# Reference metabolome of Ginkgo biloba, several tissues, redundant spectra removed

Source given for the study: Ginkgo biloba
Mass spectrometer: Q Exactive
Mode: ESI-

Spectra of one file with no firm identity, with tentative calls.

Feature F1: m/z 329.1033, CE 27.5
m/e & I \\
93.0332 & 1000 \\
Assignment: Ion formula probably C18H17O6-.

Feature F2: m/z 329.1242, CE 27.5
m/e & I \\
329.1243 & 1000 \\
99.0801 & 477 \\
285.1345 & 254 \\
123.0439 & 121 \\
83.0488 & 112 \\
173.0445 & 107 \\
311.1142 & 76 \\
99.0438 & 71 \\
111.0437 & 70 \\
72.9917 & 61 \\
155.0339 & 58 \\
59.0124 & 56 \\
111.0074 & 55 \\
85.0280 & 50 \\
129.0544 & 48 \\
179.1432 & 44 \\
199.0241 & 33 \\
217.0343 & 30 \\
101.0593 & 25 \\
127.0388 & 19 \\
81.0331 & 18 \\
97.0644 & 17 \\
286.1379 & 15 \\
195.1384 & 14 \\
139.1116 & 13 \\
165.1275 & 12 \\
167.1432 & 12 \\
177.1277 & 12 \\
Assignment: Ion C15H21O8-, likely [M-H]- of C15H22O8; structure open.

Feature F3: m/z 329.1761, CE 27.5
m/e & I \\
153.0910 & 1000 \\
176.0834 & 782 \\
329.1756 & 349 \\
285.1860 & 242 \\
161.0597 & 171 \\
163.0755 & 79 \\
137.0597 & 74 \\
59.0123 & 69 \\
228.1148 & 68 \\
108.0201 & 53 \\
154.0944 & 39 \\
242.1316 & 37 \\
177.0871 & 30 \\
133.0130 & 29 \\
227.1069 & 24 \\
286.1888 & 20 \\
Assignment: Ion C20H25O4-, likely [M-H]- of C20H26O4; structure open.

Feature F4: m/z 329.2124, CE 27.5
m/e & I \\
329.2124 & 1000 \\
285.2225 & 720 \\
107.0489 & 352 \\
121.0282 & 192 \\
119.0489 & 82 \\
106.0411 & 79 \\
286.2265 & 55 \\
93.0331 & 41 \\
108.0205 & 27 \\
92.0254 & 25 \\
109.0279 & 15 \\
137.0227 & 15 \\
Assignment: Tentatively 2-hydroxy-6-[(7Z,10Z)-tetradeca-7,10-dienyl]benzoic acid, CCCC=CCC=CCCCCCCc1cccc(O)c1C(=O)O or a related isomer (C21H30O3, [M-H]-).
Peak assignments: m/z 285.2225 C20H29O-; m/z 329.2124 C21H29O3- precursor
Possible structures for C21H30O3 [M-H]- (probability): 2-hydroxy-6-[(7Z,10Z)-tetradeca-7,10-dienyl]benzoic acid, CCCC=CCC=CCCCCCCc1cccc(O)c1C(=O)O (0.56); not listed (0.44)

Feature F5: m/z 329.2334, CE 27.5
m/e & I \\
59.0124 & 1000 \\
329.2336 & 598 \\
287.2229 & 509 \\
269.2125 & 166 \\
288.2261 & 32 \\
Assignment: Composition C18H33O5-; not identified further.

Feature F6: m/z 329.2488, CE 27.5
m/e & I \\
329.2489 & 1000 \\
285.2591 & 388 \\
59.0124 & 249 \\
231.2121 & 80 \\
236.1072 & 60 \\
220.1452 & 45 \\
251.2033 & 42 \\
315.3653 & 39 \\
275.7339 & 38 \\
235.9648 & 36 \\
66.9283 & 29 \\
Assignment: Ion formula probably C22H33O2-. This spectrum alone may not be enough to confirm it.
Peak assignments: m/z 231.2121 C17H27-; m/z 285.2591 C21H33-; m/z 329.2489 C22H33O2- precursor

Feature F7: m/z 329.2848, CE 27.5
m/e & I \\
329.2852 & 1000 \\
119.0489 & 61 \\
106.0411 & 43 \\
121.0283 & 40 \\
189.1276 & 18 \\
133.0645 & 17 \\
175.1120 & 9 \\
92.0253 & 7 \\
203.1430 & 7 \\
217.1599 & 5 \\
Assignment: Ion formula probably C23H37O-.

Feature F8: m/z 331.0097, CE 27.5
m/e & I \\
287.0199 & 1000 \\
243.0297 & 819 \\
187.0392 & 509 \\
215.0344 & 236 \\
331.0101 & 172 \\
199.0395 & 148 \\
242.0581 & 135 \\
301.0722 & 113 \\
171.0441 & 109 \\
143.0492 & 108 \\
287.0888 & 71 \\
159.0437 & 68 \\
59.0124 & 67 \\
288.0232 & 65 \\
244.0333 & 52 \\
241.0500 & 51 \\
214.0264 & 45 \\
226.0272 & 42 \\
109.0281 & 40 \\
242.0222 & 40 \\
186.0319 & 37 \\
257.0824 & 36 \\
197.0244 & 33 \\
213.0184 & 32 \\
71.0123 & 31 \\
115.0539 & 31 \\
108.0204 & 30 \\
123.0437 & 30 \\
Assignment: Ion C15H7O9-, likely [M-H]- of C15H8O9; structure open.
Peak assignments: m/z 199.0395 C12H7O3-; m/z 215.0344 C12H7O4-; m/z 243.0297 C13H7O5-; m/z 331.0101 C15H7O9- precursor

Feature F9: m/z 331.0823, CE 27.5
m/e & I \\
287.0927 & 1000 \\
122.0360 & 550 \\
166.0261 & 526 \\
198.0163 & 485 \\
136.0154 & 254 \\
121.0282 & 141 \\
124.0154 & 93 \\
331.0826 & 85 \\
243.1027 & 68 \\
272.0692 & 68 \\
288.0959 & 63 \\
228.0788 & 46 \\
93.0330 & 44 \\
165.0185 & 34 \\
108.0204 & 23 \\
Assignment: Ion C17H15O7-, likely [M-H]- of C17H16O7; structure open.
Peak assignments: m/z 198.0163 C8H6O6-•; m/z 243.1027 C15H15O3-; m/z 287.0927 C16H15O5-; m/z 331.0826 C17H15O7- precursor

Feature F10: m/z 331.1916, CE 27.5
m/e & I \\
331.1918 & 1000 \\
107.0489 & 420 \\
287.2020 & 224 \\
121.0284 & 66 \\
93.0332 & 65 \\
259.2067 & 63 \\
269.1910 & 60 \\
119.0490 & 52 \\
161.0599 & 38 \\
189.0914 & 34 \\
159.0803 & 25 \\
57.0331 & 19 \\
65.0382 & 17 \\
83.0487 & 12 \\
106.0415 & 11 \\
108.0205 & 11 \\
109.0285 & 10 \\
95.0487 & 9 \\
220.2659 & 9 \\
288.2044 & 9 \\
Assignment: Composition C20H27O4-; not identified further.

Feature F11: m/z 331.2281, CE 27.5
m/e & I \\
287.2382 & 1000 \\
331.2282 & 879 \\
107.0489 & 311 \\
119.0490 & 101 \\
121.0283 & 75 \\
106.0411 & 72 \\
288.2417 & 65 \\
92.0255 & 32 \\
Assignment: Tentatively 2-hydroxy-6-[(E)-tetradec-8-enyl]benzoic acid, CCCCCC=CCCCCCCCc1cccc(O)c1C(=O)O or a related isomer (C21H32O3, [M-H]-).
Peak assignments: m/z 287.2382 C20H31O-; m/z 331.2282 C21H31O3- precursor
Possible structures for C21H32O3 [M-H]- (probability): 2-hydroxy-6-[(E)-tetradec-8-enyl]benzoic acid, CCCCCC=CCCCCCCCc1cccc(O)c1C(=O)O (0.14); not listed (0.86)

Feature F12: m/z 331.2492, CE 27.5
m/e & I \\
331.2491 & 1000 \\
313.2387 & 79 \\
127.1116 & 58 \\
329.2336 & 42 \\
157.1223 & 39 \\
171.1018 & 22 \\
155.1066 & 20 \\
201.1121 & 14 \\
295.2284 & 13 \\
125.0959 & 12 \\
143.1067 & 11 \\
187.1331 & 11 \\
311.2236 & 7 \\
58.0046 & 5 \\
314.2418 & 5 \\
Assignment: Neutral losses: H2O to 313.2387, 2 H2O to 295.2284. No formula scored well. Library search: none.

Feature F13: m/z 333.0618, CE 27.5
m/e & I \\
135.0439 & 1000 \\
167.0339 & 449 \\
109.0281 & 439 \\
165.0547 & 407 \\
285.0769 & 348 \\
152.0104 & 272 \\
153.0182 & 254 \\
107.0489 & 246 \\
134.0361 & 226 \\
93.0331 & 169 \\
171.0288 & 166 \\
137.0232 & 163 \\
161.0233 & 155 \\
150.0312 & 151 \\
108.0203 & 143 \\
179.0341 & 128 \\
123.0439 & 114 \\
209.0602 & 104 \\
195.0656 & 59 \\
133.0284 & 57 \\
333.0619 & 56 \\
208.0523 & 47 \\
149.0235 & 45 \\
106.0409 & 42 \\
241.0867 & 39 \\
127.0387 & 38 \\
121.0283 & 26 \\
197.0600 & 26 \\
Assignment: Composition C16H13O8-; not identified further.

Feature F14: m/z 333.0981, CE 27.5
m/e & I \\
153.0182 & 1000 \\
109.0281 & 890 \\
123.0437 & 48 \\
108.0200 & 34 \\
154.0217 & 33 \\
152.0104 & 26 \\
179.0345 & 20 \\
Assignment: Ion C17H17O7-, likely [M-H]- of C17H18O7; structure open.

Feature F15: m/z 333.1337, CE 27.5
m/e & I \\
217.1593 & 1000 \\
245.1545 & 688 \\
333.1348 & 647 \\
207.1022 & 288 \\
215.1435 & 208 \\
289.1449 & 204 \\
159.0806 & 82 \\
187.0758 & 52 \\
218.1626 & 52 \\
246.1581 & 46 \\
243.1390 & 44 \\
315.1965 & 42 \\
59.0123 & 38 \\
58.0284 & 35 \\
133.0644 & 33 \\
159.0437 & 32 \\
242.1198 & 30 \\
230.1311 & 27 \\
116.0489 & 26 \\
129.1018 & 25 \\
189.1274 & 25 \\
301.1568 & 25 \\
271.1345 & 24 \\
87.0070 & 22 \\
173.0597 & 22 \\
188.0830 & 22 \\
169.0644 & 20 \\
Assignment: Ion C18H21O6-, likely [M-H]- of C18H22O6; structure open.
Peak assignments: m/z 187.0758 C12H11O2-; m/z 207.1022 C12H15O3-; m/z 215.1435 C15H19O-; m/z 217.1593 C15H21O-; m/z 243.1390 C16H19O2-; m/z 245.1545 C16H21O2-; m/z 289.1449 C17H21O4-; m/z 333.1348 C18H21O6- precursor
Possible structures for C18H22O6 [M-H]- (probability): Dihydroepiheveadride, CCCC1C2=C(CCC3=C(CC1CC)C(=O)OC3O)C(=O)OC2=O (0.15); CCCC1C2=C(CCC3=C(CC1CC)C(=O)OC3=O)C(O)OC2=O (0.04); CCCC1CC2=C(CC(CC)CC3=C1C(=O)OC3O)C(=O)OC2=O (0.03); not listed (0.78)
